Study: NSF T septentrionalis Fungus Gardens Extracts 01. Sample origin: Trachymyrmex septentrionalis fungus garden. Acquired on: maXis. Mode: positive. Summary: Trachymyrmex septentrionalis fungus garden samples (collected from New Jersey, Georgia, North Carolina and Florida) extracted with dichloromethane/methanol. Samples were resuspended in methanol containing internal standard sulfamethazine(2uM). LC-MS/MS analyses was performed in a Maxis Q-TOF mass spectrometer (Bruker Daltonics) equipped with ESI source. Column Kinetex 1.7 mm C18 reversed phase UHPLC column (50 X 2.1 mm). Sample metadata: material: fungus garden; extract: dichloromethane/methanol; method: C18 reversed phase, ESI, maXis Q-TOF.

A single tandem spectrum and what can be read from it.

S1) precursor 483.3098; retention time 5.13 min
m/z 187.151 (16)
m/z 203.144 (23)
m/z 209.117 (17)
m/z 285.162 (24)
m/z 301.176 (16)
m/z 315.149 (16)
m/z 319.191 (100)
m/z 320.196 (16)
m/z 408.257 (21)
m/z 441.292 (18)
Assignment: Tentative composition C30H43O5+. This ion alone may not settle the call. Much of the strong signal is not assigned to this ion.
